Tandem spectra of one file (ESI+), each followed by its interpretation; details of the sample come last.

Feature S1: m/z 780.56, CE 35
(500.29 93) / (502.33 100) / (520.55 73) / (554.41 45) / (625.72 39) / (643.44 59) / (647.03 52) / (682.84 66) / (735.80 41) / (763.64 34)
Best ion formula, uncertain: C42H80NNaO8P+. This ion alone may not settle the call. Eluted at 35.4 min.

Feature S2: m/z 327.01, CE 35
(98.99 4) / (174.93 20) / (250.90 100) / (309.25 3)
Likely inorganic or metal-containing ion. A better scan would help confirm this. Eluted at 36.2 min.

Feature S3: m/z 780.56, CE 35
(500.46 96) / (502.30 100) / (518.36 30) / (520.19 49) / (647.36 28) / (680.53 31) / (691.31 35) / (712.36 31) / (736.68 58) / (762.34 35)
Best ion formula, uncertain: C42H80NNaO8P+. This ion alone may not settle the call. Eluted at 35.4 min.

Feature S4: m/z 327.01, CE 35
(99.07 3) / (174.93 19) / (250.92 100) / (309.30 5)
Likely inorganic or metal-containing ion. Eluted at 36.4 min.

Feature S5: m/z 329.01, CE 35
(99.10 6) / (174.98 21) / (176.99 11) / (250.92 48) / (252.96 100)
Likely inorganic or metal-containing ion. Eluted at 36.2 min.

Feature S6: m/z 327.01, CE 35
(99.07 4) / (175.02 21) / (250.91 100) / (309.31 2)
Likely inorganic or metal-containing ion. A better scan would help confirm this. Eluted at 36.3 min.

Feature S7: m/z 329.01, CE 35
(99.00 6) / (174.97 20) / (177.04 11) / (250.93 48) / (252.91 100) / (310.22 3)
Likely inorganic or metal-containing ion. Eluted at 36.4 min.

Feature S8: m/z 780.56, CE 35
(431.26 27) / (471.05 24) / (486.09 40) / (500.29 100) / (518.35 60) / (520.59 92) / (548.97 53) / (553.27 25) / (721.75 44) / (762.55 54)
Best ion formula, uncertain: C42H80NNaO8P+. This ion alone may not settle the call. Eluted at 36.5 min.

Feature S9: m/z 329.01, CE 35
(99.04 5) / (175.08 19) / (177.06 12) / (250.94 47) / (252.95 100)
Likely inorganic or metal-containing ion. Eluted at 36.3 min.

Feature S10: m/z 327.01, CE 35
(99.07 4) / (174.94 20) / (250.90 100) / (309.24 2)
Likely inorganic or metal-containing ion. A better scan would help confirm this. Eluted at 36.2 min.

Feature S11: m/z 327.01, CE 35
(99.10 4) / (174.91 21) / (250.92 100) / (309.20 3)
Likely inorganic or metal-containing ion. Eluted at 36.4 min.

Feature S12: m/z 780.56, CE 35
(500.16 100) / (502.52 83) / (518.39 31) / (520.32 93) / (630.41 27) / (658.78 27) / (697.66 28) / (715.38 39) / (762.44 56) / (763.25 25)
Best ion formula, uncertain: C42H80NNaO8P+. This ion alone may not settle the call. Eluted at 35.3 min.

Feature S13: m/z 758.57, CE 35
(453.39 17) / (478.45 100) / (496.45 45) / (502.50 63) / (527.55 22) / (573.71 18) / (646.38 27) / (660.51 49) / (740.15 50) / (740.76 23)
Best ion formula, uncertain: C42H81NO8P+. Eluted at 35.8 min.

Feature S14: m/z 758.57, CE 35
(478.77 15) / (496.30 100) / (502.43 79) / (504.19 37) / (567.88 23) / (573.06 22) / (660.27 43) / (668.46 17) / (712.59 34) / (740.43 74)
Best ion formula, uncertain: C42H81NO8P+. A better scan would help confirm this. Eluted at 35.4 min.

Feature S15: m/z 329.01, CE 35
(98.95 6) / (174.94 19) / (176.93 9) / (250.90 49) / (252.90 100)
Likely inorganic or metal-containing ion. Eluted at 36.5 min.

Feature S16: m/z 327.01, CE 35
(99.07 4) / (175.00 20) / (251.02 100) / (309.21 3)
Likely inorganic or metal-containing ion. A better scan would help confirm this. Eluted at 36.4 min.

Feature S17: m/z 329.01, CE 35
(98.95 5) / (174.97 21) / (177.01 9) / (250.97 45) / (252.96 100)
Likely inorganic or metal-containing ion. A better scan would help confirm this. Eluted at 36.3 min.

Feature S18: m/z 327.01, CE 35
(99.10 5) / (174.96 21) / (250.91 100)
Likely inorganic or metal-containing ion. Eluted at 36.2 min.

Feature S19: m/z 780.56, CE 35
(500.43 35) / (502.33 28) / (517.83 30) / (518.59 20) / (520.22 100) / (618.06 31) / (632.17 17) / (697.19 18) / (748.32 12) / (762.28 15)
Best ion formula, uncertain: C42H80NNaO8P+. This ion alone may not settle the call. Eluted at 36.4 min.

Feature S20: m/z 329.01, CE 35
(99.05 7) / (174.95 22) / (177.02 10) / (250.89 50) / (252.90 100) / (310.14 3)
Likely inorganic or metal-containing ion. A better scan would help confirm this. Eluted at 36.4 min.

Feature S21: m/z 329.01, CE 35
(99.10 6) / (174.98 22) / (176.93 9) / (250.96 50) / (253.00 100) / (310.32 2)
Likely inorganic or metal-containing ion. A better scan would help confirm this. Eluted at 36.4 min.

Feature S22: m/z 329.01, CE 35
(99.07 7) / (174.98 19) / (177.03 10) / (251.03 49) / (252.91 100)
Likely inorganic or metal-containing ion. A better scan would help confirm this. Eluted at 36.2 min.

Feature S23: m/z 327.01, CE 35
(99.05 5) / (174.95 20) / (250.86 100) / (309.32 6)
Likely inorganic or metal-containing ion. Eluted at 36.4 min.

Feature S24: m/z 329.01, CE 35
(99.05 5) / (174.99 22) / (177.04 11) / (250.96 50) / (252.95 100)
Likely inorganic or metal-containing ion. A better scan would help confirm this. Eluted at 36.2 min.

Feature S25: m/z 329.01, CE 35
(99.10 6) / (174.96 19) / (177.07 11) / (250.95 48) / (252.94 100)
Likely inorganic or metal-containing ion. A better scan would help confirm this. Eluted at 36.3 min.

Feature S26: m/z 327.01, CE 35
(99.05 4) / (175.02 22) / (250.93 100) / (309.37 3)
Likely inorganic or metal-containing ion. Eluted at 36.3 min.

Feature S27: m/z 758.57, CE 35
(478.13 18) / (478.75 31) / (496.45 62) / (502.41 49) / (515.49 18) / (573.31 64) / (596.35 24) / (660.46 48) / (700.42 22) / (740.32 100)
Best ion formula, uncertain: C42H81NO8P+. A better scan would help confirm this. Eluted at 35.3 min.

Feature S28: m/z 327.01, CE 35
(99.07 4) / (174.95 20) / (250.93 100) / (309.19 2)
Likely inorganic or metal-containing ion. A better scan would help confirm this. Eluted at 36.3 min.

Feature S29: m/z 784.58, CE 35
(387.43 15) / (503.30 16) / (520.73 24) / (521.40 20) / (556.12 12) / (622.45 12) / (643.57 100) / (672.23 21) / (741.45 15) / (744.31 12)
Best ion formula, uncertain: C44H83NO8P+. Eluted at 35.7 min.

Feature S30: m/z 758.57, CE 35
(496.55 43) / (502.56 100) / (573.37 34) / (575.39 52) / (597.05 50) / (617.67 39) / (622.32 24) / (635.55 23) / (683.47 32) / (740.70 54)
Best ion formula, uncertain: C42H81NO8P+. A better scan would help confirm this. Eluted at 35.4 min.

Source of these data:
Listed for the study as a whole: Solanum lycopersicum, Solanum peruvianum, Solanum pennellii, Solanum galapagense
Acquired on: LTQ-FT (Thermo Fisher Scientific)
Run details: cultivar: Micro-Tom; tissue: fruit; organism: Solanum lycopersicum
Title: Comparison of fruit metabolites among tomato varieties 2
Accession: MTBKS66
